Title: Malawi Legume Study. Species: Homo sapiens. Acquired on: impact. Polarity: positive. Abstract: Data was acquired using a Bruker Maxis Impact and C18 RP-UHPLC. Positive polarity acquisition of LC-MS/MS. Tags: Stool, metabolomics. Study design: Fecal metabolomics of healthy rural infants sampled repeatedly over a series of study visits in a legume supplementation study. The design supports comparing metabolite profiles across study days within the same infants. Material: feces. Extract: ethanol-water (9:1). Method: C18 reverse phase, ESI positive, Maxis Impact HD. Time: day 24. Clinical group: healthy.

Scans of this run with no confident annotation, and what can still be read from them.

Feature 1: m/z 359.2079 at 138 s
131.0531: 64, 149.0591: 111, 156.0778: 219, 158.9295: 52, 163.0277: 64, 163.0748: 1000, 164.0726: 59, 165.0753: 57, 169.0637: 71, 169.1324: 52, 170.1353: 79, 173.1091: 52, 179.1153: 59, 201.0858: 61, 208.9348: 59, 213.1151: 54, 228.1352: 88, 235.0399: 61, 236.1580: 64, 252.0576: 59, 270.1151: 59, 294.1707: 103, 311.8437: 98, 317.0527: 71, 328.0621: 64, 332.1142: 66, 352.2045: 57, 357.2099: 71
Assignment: Candidate ion formulas, none certain: C19H27N4O3+ (54% of fragment height).

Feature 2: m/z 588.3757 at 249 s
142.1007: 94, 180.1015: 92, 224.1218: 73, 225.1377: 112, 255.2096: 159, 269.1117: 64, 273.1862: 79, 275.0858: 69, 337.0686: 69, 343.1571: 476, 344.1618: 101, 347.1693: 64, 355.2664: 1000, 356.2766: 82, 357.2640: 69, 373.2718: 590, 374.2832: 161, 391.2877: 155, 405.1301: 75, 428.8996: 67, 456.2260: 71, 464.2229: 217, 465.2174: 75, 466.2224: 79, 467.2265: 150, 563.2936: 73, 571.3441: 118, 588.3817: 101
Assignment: Tentative composition C30H54NO10+.

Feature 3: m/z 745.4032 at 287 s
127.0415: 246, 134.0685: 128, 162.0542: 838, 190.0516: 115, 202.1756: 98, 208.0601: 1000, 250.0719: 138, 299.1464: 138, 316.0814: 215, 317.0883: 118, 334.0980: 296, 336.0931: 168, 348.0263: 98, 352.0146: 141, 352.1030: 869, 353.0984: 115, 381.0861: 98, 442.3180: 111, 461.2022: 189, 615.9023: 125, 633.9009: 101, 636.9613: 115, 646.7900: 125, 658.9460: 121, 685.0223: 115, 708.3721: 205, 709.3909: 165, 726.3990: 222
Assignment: Candidate ion formulas, none certain: C36H62N2O12P+ (81% of fragment height).

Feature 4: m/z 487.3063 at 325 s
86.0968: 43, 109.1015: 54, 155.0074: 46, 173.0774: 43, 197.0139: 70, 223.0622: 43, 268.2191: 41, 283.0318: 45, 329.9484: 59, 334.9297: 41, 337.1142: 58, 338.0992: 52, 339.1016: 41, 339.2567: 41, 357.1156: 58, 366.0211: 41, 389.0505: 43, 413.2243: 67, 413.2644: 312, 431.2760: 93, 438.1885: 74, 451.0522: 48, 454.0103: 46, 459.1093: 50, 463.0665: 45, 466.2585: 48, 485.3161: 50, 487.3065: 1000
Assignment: By mass alone: 109.1015 C8H13+, 86.0968 C5H12N+.

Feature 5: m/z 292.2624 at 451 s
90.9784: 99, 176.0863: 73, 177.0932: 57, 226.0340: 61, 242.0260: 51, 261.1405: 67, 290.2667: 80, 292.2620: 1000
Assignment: Tentative composition C17H35NNaO+. This ion alone may not settle the call.

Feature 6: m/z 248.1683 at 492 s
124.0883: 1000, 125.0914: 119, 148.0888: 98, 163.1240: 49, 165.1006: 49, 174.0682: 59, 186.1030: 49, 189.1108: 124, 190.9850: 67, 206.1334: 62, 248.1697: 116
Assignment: Tentative composition C12H19N6+. What was isolated is the M+1 isotope of that ion.
